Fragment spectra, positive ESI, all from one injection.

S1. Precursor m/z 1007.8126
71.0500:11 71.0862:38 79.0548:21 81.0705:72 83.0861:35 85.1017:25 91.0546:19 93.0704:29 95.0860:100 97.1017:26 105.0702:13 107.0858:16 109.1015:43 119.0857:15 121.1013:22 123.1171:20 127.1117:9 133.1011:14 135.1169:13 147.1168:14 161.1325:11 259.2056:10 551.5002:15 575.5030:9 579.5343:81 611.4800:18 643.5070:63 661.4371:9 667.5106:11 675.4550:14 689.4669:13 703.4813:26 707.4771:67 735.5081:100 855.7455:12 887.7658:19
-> By mass alone: 161.1325 C12H17+, 147.1168 C11H15+, 135.1169 C10H15+, 133.1011 C10H13+, 123.1171 C9H15+, 121.1013 C9H13+, 119.0857 C9H11+, 109.1015 C8H13+, 107.0858 C8H11+, 105.0702 C8H9+, 97.1017 C7H13+, 95.0860 C7H11+, 93.0704 C7H9+, 91.0546 C7H7+, 85.1017 C6H13+, 83.0861 C6H11+, 81.0705 C6H9+, 79.0548 C6H7+, 71.0862 C5H11+, 71.0500 C4H7O+. tR 12.5 min.

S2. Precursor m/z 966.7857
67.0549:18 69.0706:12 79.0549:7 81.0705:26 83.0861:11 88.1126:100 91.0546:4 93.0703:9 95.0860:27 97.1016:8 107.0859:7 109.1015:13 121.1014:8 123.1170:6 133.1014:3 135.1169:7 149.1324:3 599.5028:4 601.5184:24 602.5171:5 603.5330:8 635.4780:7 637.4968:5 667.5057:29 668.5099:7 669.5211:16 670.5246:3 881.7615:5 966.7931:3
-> By mass alone: 135.1169 C10H15+, 123.1170 C9H15+, 121.1014 C9H13+, 109.1015 C8H13+, 107.0859 C8H11+, 97.1016 C7H13+, 95.0860 C7H11+, 93.0703 C7H9+, 88.1126 C5H14N+, 83.0861 C6H11+, 81.0705 C6H9+, 79.0549 C6H7+, 69.0706 C5H9+, 67.0549 C5H7+. tR 12.5 min.

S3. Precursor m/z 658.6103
67.0550:7[C5H7+] 69.0706:9[C5H9+] 71.0862:5[C5H11+] 81.0705:18[C6H9+] 83.0861:9[C6H11+] 93.0703:6[C7H9+] 95.0860:20[C7H11+] 97.1015:6[C7H13+] 105.0702:21[C8H9+] 107.0858:8[C8H11+] 109.1014:11[C8H13+] 111.1170:5[C8H15+] 119.0857:7[C9H11+] 121.1013:7[C9H13+] 123.1170:5[C9H15+] 131.0857:9[C10H11+] 133.1012:19[C10H13+] 135.1168:6[C10H15+] 145.1012:13[C11H13+] 147.1167:10[C11H15+] 149.1323:6[C11H17+] 157.1012:5[C12H13+] 159.1167:40[C12H15+] 161.1323:8[C12H17+] 173.1324:10[C13H17+] 187.1486:5[C14H19+] 199.1482:6[C15H19+] 201.1637:9[C15H21+] 213.1634:11[C16H21+] 215.1792:5[C16H23+] 241.1945:6[C18H25+] 255.2104:7[C19H27+] 367.3355:100 368.3389:15 385.3461:49[C27H45O+] 386.3494:8
-> The ion is C43H80NO3+. (p = 0.98). tR 12.5 min.

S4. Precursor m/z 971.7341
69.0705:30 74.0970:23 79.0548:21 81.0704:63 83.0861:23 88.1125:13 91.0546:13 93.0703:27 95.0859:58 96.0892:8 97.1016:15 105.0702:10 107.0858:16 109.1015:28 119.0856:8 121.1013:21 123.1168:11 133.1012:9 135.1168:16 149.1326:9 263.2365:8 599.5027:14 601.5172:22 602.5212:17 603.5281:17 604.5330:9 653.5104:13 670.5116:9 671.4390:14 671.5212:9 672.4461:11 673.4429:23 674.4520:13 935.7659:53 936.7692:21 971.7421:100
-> Losses from the precursor: HCl to 935.7659. By mass alone: 149.1326 C11H17+, 135.1168 C10H15+, 133.1012 C10H13+, 123.1168 C9H15+, 121.1013 C9H13+, 119.0856 C9H11+, 109.1015 C8H13+, 107.0858 C8H11+, 105.0702 C8H9+, 97.1016 C7H13+, 95.0859 C7H11+, 93.0703 C7H9+, 91.0546 C7H7+, 88.1125 C5H14N+, 83.0861 C6H11+, 81.0704 C6H9+, 79.0548 C6H7+, 74.0970 C4H12N+, 69.0705 C5H9+. tR 12.5 min.

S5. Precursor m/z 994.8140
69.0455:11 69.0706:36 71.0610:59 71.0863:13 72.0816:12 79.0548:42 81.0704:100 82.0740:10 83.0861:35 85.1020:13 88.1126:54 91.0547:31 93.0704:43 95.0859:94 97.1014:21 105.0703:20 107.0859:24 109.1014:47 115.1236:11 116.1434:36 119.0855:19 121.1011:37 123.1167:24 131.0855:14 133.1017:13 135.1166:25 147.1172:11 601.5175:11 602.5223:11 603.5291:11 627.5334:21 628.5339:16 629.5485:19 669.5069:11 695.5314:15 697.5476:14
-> By mass alone: 147.1172 C11H15+, 133.1017 C10H13+, 131.0855 C10H11+, 123.1167 C9H15+, 121.1011 C9H13+, 119.0855 C9H11+, 116.1434 C7H18N+, 115.1236 C6H15N2+, 109.1014 C8H13+, 107.0859 C8H11+, 105.0703 C8H9+, 97.1014 C7H13+, 95.0859 C7H11+, 93.0704 C7H9+, 91.0547 C7H7+, 88.1126 C5H14N+, 85.1020 C6H13+, 83.0861 C6H11+, 81.0704 C6H9+, 79.0548 C6H7+, 72.0816 C4H10N+, 71.0863 C5H11+, 71.0610 C3H7N2+, 69.0706 C5H9+, 69.0455 C3H5N2+. tR 12.6 min.

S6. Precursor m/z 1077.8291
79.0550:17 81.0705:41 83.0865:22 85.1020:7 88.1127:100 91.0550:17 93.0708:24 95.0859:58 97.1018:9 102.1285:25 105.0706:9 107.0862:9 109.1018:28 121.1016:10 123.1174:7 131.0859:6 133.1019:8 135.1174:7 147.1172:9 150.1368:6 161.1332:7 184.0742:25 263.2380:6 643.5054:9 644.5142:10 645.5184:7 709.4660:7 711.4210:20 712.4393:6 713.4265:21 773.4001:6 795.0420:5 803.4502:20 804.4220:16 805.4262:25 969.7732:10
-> By mass alone: 161.1332 C12H17+, 147.1172 C11H15+, 135.1174 C10H15+, 133.1019 C10H13+, 131.0859 C10H11+, 123.1174 C9H15+, 121.1016 C9H13+, 109.1018 C8H13+, 107.0862 C8H11+, 105.0706 C8H9+, 102.1285 C6H16N+, 97.1018 C7H13+, 95.0859 C7H11+, 93.0708 C7H9+, 91.0550 C7H7+, 88.1127 C5H14N+, 85.1020 C6H13+, 83.0865 C6H11+, 81.0705 C6H9+, 79.0550 C6H7+. tR 12.6 min.

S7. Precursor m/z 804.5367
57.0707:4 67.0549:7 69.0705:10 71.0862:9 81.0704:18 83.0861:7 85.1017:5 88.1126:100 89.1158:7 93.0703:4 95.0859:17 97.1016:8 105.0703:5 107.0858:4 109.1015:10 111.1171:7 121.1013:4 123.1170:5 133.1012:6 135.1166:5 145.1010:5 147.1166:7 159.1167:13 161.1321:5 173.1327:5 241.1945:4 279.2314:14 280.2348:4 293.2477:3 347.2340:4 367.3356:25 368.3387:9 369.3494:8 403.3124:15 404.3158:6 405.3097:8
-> By mass alone: 145.1010 C11H13+, 133.1012 C10H13+, 123.1170 C9H15+, 111.1171 C8H15+, 109.1015 C8H13+, 105.0703 C8H9+, 97.1016 C7H13+, 95.0859 C7H11+, 88.1126 C5H14N+, 85.1017 C6H13+, 83.0861 C6H11+, 81.0704 C6H9+, 71.0862 C5H11+, 69.0705 C5H9+, 67.0549 C5H7+. tR 12.6 min.

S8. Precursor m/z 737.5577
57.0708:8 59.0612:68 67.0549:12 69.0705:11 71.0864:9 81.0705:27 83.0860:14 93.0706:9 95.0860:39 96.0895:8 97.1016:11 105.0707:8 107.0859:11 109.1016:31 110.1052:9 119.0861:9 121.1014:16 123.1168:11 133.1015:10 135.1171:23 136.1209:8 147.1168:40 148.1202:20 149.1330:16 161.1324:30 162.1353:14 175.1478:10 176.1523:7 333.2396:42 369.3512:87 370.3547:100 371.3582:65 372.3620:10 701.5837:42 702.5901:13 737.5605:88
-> Losses from the precursor: HCl to 701.5837. By mass alone: 161.1324 C12H17+, 149.1330 C11H17+, 147.1168 C11H15+, 135.1171 C10H15+, 133.1015 C10H13+, 123.1168 C9H15+, 121.1014 C9H13+, 119.0861 C9H11+, 109.1016 C8H13+, 107.0859 C8H11+, 105.0707 C8H9+, 97.1016 C7H13+, 95.0860 C7H11+, 93.0706 C7H9+, 83.0860 C6H11+, 81.0705 C6H9+, 71.0864 C5H11+, 69.0705 C5H9+, 67.0549 C5H7+, 59.0612 C2H7N2+, 57.0708 C4H9+. tR 12.6 min.

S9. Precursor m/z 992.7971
69.0706:4 79.0549:5[C6H7+] 81.0705:11[C6H9+] 83.0862:4[C6H11+] 88.1126:100[C5H14N+] 89.1159:5 91.0546:4 93.0704:6[C7H9+] 95.0860:10[C7H11+] 97.1016:3 107.0859:3 109.1014:5[C8H13+] 121.1013:4 627.5359:4 669.5220:3 693.5217:4
-> Ion formula probably C61H111KNO6+. This ion alone may not settle the call. (p = 0.54). tR 12.6 min.

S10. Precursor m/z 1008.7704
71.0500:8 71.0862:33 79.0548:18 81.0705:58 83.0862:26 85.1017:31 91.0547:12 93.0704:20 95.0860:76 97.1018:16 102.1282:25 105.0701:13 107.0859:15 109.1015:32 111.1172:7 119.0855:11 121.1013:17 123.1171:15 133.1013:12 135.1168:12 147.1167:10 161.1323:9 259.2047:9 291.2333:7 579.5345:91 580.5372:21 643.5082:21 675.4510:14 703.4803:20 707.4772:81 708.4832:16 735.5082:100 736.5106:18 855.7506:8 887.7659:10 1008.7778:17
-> By mass alone: 147.1167 C11H15+, 135.1168 C10H15+, 133.1013 C10H13+, 123.1171 C9H15+, 121.1013 C9H13+, 119.0855 C9H11+, 111.1172 C8H15+, 109.1015 C8H13+, 107.0859 C8H11+, 105.0701 C8H9+, 102.1282 C6H16N+, 97.1018 C7H13+, 95.0860 C7H11+, 93.0704 C7H9+, 91.0547 C7H7+, 85.1017 C6H13+, 83.0862 C6H11+, 81.0705 C6H9+, 79.0548 C6H7+, 71.0862 C5H11+, 71.0500 C4H7O+. tR 12.6 min.

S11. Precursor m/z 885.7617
67.0549:75[C5H7+] 69.0705:37[C5H9+] 71.0862:8[C5H11+] 79.0549:29[C6H7+] 81.0705:88[C6H9+] 82.0738:7 83.0861:28[C6H11+] 85.1018:9[C6H13+] 91.0545:13[C7H7+] 91.9364:4 93.0703:31[C7H9+] 95.0860:88[C7H11+] 97.1016:19[C7H13+] 102.1281:100[C6H16N+] 105.0703:13[C8H9+] 107.0858:19[C8H11+] 109.1014:33[C8H13+] 111.1171:8[C8H15+] 121.1014:26[C9H13+] 123.1171:21[C9H15+] 133.1013:15[C10H13+] 135.1166:17[C10H15+] 137.1324:7[C10H17+] 149.1326:9[C11H17+] 263.2369:6[C18H31O+] 585.4877:7 587.5031:93 588.5068:57 589.5135:13[C33H69N2O6+] 590.5234:6 599.5033:42 600.5053:34 601.5158:8[C34H69N2O6+] 867.7421:8 868.7426:10[C55H98NO6+] 885.7604:7[precursor]
-> Ion formula probably C55H101N2O6+. This ion alone may not settle the call. (p = 0.71). tR 12.6 min.

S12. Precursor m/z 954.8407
67.0549:4[C5H7+] 69.0706:4 74.0971:23 81.0705:6[C6H9+] 83.0861:4 85.1018:7[C6H13+] 88.1126:14 95.0860:7[C7H11+] 102.1282:100 109.1016:4 655.5046:4
-> Ion formula probably C61H112NO6+. (p = 0.77). tR 12.6 min.

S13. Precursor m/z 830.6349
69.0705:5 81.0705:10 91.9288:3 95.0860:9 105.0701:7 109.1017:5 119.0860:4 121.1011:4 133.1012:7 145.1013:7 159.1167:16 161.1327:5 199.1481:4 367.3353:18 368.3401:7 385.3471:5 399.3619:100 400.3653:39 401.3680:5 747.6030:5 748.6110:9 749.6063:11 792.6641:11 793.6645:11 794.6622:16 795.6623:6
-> Losses from the precursor: HCl to 794.6622. By mass alone: 145.1013 C11H13+, 133.1012 C10H13+, 109.1017 C8H13+, 105.0701 C8H9+, 95.0860 C7H11+, 81.0705 C6H9+. tR 12.6 min.

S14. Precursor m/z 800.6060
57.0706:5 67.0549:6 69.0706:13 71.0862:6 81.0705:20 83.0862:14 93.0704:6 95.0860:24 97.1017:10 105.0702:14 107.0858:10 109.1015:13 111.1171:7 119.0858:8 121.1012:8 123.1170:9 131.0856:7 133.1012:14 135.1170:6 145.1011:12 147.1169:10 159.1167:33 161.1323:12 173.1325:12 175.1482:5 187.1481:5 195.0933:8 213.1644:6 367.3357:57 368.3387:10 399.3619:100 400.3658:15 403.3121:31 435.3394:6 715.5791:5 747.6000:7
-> By mass alone: 147.1169 C11H15+, 145.1011 C11H13+, 135.1170 C10H15+, 133.1012 C10H13+, 131.0856 C10H11+, 123.1170 C9H15+, 121.1012 C9H13+, 119.0858 C9H11+, 111.1171 C8H15+, 109.1015 C8H13+, 107.0858 C8H11+, 105.0702 C8H9+, 97.1017 C7H13+, 95.0860 C7H11+, 93.0704 C7H9+, 83.0862 C6H11+, 81.0705 C6H9+, 71.0862 C5H11+, 69.0706 C5H9+, 67.0549 C5H7+, 57.0706 C4H9+. tR 12.7 min.

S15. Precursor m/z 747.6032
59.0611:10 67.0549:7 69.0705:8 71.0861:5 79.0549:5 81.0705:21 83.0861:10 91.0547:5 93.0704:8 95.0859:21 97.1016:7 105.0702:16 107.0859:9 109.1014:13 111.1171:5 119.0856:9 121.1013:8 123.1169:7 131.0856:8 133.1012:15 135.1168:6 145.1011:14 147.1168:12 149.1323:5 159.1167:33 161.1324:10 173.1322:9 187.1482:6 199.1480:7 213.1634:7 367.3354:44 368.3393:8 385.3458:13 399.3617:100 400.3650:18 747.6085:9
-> Tentative formulas, best first: C41H84N2O7P+ (100% of fragment height). By mass alone: 147.1168 C11H15+, 145.1011 C11H13+, 135.1168 C10H15+, 133.1012 C10H13+, 131.0856 C10H11+, 123.1169 C9H15+, 121.1013 C9H13+, 119.0856 C9H11+, 109.1014 C8H13+, 107.0859 C8H11+, 105.0702 C8H9+, 97.1016 C7H13+, 95.0859 C7H11+, 93.0704 C7H9+, 91.0547 C7H7+, 83.0861 C6H11+, 81.0705 C6H9+, 79.0549 C6H7+, 71.0861 C5H11+, 69.0705 C5H9+, 67.0549 C5H7+, 59.0611 C2H7N2+. tR 12.7 min.

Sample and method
Organism or sample type: Homo sapiens
Extract: chloroform/methanol (2:1)
Material: plasma
Dataset: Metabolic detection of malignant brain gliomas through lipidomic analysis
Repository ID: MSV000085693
